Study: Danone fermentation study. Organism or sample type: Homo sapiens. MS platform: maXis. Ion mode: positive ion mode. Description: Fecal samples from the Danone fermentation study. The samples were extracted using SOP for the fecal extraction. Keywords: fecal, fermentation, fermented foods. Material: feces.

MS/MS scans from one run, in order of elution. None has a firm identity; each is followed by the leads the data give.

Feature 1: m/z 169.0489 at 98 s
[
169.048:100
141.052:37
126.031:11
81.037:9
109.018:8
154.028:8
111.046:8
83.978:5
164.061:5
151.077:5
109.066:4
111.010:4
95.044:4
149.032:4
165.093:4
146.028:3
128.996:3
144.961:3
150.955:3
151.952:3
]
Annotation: C8H9O4+; most likely C8H8O4 as [M+H]+. No structure assigned.

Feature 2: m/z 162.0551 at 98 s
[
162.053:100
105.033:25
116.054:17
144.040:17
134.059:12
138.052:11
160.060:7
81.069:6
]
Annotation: Neutral losses: CO to 134.059. No confident formula. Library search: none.

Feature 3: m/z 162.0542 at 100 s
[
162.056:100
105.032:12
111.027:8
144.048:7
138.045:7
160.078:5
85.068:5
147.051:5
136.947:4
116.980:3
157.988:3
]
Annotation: Ion formula probably C9H8NO2+. A better scan would help confirm this.

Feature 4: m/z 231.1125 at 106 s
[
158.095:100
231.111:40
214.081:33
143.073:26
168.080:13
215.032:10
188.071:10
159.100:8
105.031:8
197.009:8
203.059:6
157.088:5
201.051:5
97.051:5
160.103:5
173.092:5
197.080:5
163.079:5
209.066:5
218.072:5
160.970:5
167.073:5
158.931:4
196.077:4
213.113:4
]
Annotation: C13H15N2O2+; most likely C13H14N2O2 as [M+H]+. No structure assigned. A better scan would help confirm this. Estimated probability 0.76.
Peaks:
143.073 C10H9N+•
158.095 C11H12N+
168.080 C12H10N+
188.071 C11H10NO2+
231.111 C13H15N2O2+ precursor
Chance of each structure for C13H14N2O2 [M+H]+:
Tetrahydroharman-3-carboxylic acid, CC1NC(C(=O)O)Cc2c1[nH]c1ccccc21: 0.40
CC1Cc2c([nH]c3ccccc23)C(C(=O)O)N1: 0.03
none of these: 0.57

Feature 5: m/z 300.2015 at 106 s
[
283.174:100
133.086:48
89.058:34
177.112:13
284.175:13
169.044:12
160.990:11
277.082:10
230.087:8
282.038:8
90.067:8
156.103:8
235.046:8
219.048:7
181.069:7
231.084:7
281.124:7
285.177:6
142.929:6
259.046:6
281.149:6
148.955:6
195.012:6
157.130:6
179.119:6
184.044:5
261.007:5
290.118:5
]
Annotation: [M+NH4]+ of C12H26O7; best candidate, uncertain: Hexaethylene glycol, OCCOCCOCCOCCOCCOCCO. A better scan would help confirm this. Estimated probability 0.54.
Peaks:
133.086 C6H13O3+
283.174 C12H27O7+
Chance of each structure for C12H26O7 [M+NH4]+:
Hexaethylene glycol, OCCOCCOCCOCCOCCOCCO: 0.54
none of these: 0.46

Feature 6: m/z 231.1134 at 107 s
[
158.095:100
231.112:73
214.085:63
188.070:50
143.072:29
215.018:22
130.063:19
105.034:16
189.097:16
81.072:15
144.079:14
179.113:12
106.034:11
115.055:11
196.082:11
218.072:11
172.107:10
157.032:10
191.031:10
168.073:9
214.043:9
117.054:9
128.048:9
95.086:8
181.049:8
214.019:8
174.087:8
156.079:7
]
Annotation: [M+H]+ of C13H14N2O2; a weak lead is Tetrahydroharman-3-carboxylic acid, CC1NC(C(=O)O)Cc2c1[nH]c1ccccc21 or something close to it. Estimated probability 0.58.
Peaks:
95.086 C7H11+
105.034 C7H5O+
115.055 C9H7+
128.048 C9H6N+
143.072 C10H9N+•
156.079 C11H10N+
158.095 C11H12N+
188.070 C11H10NO2+
214.085 C13H12NO2+
231.112 C13H15N2O2+ precursor
Chance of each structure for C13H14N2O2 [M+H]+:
Tetrahydroharman-3-carboxylic acid, CC1NC(C(=O)O)Cc2c1[nH]c1ccccc21: 0.32
CC1Cc2c([nH]c3ccccc23)C(C(=O)O)N1: 0.05
none of these: 0.63

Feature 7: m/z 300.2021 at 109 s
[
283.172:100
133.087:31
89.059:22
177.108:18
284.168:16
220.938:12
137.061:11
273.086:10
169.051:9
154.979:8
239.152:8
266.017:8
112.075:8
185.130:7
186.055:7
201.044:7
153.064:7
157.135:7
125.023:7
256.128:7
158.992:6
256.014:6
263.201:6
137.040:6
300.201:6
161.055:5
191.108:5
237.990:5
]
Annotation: Ion formula probably C12H30NO7+. A better scan would help confirm this.

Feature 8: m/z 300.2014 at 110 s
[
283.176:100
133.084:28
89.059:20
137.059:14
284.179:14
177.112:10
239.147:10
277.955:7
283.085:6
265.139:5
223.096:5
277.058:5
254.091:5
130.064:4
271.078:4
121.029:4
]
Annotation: [M+NH4]+ of C12H26O7; best candidate, uncertain: Hexaethylene glycol, OCCOCCOCCOCCOCCOCCO. A better scan would help confirm this. Estimated probability 0.54.
Peaks:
89.059 C4H9O2+
121.029 C7H5O2+
137.059 C8H9O2+
239.147 C10H23O6+
283.176 C12H27O7+
Chance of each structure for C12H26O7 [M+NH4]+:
Hexaethylene glycol, OCCOCCOCCOCCOCCOCCO: 0.54
none of these: 0.46

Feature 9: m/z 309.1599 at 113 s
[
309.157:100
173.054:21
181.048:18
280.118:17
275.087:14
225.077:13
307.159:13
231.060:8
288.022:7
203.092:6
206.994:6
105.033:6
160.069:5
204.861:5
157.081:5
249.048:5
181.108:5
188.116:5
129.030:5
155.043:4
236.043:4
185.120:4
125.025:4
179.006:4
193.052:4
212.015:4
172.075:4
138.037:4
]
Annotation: No confident formula. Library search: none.

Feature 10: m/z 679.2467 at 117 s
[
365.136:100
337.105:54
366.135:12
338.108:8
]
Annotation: Ion formula probably C35H35N8O5S+. A better scan would help confirm this. Estimated probability 0.66.
Chance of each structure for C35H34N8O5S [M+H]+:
[C-]#[N+]C(=Cc1cc2c(s1)-c1ccc(N(C)CCOC(=O)NCc3ccc(COc4nc(N)nc5nc[nH]c45)cc3)cc1C2(C)C)C(=O)OC: 0.19
COC(=O)C(C#N)=Cc1cc2c(s1)-c1ccc(N(C)CCOC(=O)NCc3ccc(COc4nc(N)nc5nc[nH]c45)cc3)cc1C2(C)C: 0.10
none of these: 0.71

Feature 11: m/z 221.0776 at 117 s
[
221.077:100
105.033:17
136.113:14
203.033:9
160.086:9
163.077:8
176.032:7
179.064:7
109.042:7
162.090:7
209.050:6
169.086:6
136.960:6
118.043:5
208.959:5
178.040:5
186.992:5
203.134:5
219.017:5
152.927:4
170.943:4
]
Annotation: Ion formula probably C10H14NaO4+. A better scan would help confirm this.

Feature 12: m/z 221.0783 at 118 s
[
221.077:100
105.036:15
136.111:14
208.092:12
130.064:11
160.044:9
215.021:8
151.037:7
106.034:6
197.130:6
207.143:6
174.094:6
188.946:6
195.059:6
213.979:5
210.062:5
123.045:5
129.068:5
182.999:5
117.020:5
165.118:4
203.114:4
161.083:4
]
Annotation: Ion formula probably C10H14NaO4+. A better scan would help confirm this.

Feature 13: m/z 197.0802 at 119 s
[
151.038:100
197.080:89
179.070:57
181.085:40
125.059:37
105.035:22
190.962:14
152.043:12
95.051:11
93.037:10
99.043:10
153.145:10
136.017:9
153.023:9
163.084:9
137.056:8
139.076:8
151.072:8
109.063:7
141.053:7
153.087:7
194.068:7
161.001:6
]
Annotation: C10H13O4+; most likely C10H12O4 as [M+H]+. No structure assigned. Class: Organooxygen compounds. A better scan would help confirm this. Estimated probability 0.93.
Peaks:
99.043 C5H7O2+
125.059 C7H9O2+
139.076 C8H11O2+
151.038 C8H7O3+
179.070 C10H11O3+
197.080 C10H13O4+ precursor
Chance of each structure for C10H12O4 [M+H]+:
beta-Hydroxypropiovanillone, COc1cc(C(=O)CCO)ccc1O: 0.11
none of these: 0.89

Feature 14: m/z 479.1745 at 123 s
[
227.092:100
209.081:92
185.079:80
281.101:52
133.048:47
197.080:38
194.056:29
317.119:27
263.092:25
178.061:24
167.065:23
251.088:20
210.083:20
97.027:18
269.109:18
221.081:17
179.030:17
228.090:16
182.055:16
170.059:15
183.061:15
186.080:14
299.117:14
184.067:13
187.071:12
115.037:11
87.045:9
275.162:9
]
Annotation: [M+H]+ of C20H30O13; probably Kelampayoside A, COc1cc(OC2OC(COC3OCC(O)(CO)C3O)C(O)C(O)C2O)cc(OC)c1OC or a near isomer. Class: Organooxygen compounds. Estimated probability 0.86.
Peaks:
115.037 C5H7O3+
133.048 C5H9O4+
178.061 C10H10O3+•
185.079 C9H13O4+
194.056 C10H10O4+•
197.080 C10H13O4+
209.081 C11H13O4+
221.081 C12H13O4+
227.092 C11H15O5+
263.092 C14H15O5+
275.162 C17H23O3+
281.101 C14H17O6+
Chance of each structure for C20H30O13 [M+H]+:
Kelampayoside A, COc1cc(OC2OC(COC3OCC(O)(CO)C3O)C(O)C(O)C2O)cc(OC)c1OC: 0.23
COc1cc(OC2OC(COC3OCC(O)C(O)C3O)C(O)C(O)C2O)cc(OC)c1OC: 0.03
none of these: 0.74

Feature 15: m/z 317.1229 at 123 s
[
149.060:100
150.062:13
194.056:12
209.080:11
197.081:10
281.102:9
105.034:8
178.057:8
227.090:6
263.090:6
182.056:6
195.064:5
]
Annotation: Ion formula probably C14H21O8+. May be an in-source fragment. Estimated probability 0.84.
Peaks:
105.034 C7H5O+
149.060 C9H9O2+
194.056 C10H10O4+•
195.064 C10H11O4+
197.081 C10H13O4+
209.080 C11H13O4+
227.090 C11H15O5+
263.090 C14H15O5+
281.102 C14H17O6+

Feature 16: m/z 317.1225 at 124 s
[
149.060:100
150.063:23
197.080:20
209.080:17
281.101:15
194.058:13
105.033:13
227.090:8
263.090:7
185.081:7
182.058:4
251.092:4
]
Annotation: Ion formula probably C14H21O8+. May be an in-source fragment. Estimated probability 0.84.
Peaks:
105.033 C7H5O+
149.060 C9H9O2+
185.081 C9H13O4+
194.058 C10H10O4+•
197.080 C10H13O4+
209.080 C11H13O4+
227.090 C11H15O5+
251.092 C13H15O5+
263.090 C14H15O5+
281.101 C14H17O6+

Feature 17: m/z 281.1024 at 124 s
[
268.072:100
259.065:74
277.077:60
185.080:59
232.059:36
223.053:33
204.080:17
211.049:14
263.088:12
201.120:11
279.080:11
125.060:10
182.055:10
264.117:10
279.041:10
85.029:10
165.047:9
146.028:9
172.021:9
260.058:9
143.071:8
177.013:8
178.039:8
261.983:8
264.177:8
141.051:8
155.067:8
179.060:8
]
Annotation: Low-mass fragments fit 125.060 C7H9O2+, 85.029 C4H5O2+. No confident formula. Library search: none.

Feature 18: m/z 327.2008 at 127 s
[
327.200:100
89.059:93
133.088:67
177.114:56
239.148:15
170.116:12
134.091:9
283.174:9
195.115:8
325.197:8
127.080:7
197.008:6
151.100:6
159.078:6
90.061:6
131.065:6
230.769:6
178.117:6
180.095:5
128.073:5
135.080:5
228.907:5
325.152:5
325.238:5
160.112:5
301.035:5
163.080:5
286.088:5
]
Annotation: Ion formula C14H31O8+; adduct and structure open. A better scan would help confirm this.

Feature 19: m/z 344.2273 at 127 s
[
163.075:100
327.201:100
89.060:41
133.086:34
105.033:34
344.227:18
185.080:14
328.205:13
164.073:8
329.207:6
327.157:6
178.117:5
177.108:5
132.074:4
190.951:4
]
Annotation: Likely heptaethylene glycol, OCCOCCOCCOCCOCCOCCOCCO (C14H30O8, [M+NH4]+). Class: Organooxygen compounds. Estimated probability 0.90.
Peaks:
89.060 C4H9O2+ (piece *CCOCCO)
105.033 C7H5O+
133.086 C6H13O3+ (piece *CCOCCOCCO)
163.075 C10H11O2+
185.080 C9H13O4+
327.201 C14H31O8+
344.227 C14H34NO8+ precursor
Chance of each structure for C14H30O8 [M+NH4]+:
heptaethylene glycol, OCCOCCOCCOCCOCCOCCOCCO: 0.90
none of these: 0.10
